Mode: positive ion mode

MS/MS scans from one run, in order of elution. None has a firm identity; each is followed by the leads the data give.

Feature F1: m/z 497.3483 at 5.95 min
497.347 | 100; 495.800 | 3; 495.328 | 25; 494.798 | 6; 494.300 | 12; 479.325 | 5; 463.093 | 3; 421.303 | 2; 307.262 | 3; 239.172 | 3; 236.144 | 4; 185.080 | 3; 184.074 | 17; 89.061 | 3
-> Unassigned.

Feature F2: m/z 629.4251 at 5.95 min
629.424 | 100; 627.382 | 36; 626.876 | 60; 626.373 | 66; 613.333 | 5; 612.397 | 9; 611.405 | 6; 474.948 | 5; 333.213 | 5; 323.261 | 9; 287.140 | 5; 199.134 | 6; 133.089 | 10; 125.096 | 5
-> Losses from the precursor: NH3 to 612.397. Low-mass fragments fit 125.096 C8H13O+.

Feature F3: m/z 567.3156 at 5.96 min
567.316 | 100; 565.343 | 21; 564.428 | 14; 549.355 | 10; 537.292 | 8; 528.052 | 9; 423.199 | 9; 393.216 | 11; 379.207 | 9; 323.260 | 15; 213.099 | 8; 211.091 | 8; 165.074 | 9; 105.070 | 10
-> Best ion formula, uncertain: C28H48NaO10+. Another ion of the same compound would help confirm this.

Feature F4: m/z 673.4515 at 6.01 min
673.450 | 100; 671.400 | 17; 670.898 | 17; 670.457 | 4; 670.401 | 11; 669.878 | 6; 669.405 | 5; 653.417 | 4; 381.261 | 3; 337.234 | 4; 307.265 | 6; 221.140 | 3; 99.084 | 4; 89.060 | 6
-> Low-mass fragments fit 89.060 C4H9O2+.

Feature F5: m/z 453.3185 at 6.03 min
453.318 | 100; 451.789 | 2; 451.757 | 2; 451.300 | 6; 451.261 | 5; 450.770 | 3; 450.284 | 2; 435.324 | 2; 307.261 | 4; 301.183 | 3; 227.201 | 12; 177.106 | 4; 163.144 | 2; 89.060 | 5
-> [M+Na]+ of C24H46O6; a weak lead is Sorbitan stearate, CCCCCCCCCCCCCCCCCC(=O)OCC(O)C1OCC(O)C1O or something close to it.

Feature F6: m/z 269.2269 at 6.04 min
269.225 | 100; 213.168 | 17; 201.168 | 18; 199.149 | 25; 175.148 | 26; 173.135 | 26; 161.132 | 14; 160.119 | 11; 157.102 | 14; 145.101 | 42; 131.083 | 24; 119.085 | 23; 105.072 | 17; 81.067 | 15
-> Best ion formula, uncertain: C20H29+.

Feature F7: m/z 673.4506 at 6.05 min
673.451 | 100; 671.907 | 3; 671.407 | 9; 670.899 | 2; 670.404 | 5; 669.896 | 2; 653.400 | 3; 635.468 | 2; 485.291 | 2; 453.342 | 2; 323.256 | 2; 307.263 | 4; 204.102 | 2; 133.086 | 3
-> Best ion formula, uncertain: C34H66NaO11+. The call may need more than this one scan.

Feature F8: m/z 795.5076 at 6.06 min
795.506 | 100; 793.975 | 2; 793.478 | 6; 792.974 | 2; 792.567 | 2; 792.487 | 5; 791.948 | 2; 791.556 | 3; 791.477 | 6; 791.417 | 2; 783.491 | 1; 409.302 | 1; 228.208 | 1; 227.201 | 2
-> Best ion formula, uncertain: C38H76NaO15+. Another ion of the same compound would help confirm this.

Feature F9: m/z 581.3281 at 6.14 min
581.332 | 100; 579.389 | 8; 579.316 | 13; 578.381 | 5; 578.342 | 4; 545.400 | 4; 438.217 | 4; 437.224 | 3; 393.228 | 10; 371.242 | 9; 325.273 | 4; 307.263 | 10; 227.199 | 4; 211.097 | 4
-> Composition C29H50NaO10+; not identified further. This scan alone may not settle the call.

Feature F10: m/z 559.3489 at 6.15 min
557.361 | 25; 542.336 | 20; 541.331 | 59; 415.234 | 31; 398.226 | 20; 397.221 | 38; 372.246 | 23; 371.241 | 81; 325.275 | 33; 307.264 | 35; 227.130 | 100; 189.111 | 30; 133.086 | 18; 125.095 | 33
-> Best ion formula, uncertain: C29H51O10+. This scan alone may not settle the call.

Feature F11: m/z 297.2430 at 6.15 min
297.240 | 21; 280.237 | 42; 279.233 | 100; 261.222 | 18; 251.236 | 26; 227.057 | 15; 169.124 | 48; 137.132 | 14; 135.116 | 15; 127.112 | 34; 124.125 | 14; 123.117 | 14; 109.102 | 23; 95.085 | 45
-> Composition C18H33O3+; not identified further. This scan alone may not settle the call.

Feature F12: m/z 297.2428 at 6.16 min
297.245 | 16 precursor; 280.234 | 35; 279.233 | 100 C18H31O2+ loss of H2O; 261.222 | 10 C18H29O+ loss of 2 H2O; 251.237 | 19 C17H31O+ loss of CH2O2; 183.143 | 28; 170.125 | 10; 169.121 | 53 C10H17O2+; 153.132 | 11; 127.109 | 19; 123.118 | 12 C9H15+; 109.101 | 24 C8H13+; 95.086 | 10 C7H11+; 81.070 | 13 C6H9+
-> Composition C18H33O3+; not identified further. This scan alone may not settle the call. Estimated probability 0.98.

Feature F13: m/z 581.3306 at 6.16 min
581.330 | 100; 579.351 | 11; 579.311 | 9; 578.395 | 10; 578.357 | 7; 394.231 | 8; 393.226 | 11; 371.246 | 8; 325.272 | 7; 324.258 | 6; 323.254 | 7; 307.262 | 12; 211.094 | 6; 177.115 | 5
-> Composition C29H50NaO10+; not identified further. This scan alone may not settle the call.

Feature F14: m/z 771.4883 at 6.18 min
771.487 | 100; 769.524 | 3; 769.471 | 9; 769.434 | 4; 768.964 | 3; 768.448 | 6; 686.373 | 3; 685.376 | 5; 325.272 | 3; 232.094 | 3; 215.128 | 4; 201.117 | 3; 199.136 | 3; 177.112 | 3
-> Best ion formula, uncertain: C41H71O13+. This scan alone may not settle the call.

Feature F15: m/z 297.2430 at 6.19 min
280.234 | 18; 279.232 | 54 C18H31O2+ loss of H2O; 261.222 | 17 C18H29O+ loss of 2 H2O; 252.234 | 8; 251.239 | 46; 184.144 | 16; 183.138 | 100 C11H19O2+; 169.162 | 19; 169.125 | 11; 141.128 | 8 C9H17O+; 123.118 | 8; 109.102 | 10; 95.084 | 10 C7H11+; 81.070 | 17 C6H9+
-> C18H33O3+; most likely C18H32O3 as [M+H]+. No structure assigned. Estimated probability 0.83.

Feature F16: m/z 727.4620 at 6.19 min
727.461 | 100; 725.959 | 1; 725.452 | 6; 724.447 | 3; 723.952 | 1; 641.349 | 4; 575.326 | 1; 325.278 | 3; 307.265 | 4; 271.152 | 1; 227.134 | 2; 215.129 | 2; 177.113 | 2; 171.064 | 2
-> Best ion formula, uncertain: C39H67O12+. This scan alone may not settle the call.

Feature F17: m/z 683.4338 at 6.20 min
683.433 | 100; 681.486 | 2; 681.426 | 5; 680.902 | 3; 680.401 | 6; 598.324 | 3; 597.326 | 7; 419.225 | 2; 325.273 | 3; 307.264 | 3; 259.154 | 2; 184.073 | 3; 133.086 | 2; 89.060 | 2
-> Low-mass fragments fit 89.060 C4H9O2+.

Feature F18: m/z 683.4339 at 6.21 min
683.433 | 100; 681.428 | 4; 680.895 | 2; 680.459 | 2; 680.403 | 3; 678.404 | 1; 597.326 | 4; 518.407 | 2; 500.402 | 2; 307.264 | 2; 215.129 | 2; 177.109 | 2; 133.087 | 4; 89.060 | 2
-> Best ion formula, uncertain: C37H63O11+. This scan alone may not settle the call.

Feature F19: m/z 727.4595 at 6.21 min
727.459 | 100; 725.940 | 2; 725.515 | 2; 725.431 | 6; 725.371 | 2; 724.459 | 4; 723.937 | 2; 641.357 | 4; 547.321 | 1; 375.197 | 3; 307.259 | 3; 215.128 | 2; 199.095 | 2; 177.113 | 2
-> Best ion formula, uncertain: C39H67O12+. This scan alone may not settle the call.

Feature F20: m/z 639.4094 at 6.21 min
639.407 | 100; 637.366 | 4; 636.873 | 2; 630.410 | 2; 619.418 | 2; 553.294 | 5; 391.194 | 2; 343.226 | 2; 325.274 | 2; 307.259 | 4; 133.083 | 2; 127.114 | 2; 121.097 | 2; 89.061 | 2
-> Best ion formula, uncertain: C35H59O10+. This scan alone may not settle the call.

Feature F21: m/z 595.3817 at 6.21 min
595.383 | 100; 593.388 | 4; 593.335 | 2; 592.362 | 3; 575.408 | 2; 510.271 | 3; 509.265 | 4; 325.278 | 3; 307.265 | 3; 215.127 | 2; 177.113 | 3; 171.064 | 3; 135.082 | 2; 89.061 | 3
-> Best ion formula, uncertain: C33H55O9+. This scan alone may not settle the call.

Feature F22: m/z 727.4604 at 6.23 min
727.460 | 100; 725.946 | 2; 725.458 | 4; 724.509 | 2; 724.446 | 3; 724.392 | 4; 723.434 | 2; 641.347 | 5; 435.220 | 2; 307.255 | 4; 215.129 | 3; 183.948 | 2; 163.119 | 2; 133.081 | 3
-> Best ion formula, uncertain: C39H67O12+. This scan alone may not settle the call.

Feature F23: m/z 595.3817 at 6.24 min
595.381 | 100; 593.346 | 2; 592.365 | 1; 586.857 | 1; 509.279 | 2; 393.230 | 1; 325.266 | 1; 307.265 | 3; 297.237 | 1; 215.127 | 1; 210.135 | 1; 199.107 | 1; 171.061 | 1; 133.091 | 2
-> Best ion formula, uncertain: C33H55O9+. This scan alone may not settle the call.

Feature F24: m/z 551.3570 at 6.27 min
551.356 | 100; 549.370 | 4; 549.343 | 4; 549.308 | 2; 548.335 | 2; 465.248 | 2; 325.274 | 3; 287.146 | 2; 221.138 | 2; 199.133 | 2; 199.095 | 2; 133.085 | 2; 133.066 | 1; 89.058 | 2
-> Best ion formula, uncertain: C29H52NaO8+. Another ion of the same compound would help confirm this.

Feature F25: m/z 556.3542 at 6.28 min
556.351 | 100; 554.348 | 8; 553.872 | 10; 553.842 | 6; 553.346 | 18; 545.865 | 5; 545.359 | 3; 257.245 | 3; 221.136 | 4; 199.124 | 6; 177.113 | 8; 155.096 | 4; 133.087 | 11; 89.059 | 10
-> Low-mass fragments fit 89.059 C4H9O2+.

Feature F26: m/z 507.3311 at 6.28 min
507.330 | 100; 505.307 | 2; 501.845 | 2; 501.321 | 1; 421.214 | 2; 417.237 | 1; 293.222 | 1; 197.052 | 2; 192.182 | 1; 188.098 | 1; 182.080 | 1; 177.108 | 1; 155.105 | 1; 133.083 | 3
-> Best ion formula, uncertain: C29H47O7+. This scan alone may not settle the call.

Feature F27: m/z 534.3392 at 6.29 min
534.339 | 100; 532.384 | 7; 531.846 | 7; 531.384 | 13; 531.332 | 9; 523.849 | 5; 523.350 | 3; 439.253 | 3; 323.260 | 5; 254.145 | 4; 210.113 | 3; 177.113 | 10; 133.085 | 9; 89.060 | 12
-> Low-mass fragments fit 89.060 C4H9O2+.

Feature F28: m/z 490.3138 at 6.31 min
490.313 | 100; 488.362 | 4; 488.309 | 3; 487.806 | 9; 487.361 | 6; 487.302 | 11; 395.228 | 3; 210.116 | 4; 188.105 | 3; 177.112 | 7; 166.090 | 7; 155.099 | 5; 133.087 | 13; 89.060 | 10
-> Low-mass fragments fit 89.060 C4H9O2+.

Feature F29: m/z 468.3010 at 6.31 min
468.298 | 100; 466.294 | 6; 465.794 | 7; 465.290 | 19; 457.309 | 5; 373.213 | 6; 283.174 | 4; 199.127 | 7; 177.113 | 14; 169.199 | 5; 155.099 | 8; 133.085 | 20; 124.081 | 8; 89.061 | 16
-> Unassigned.
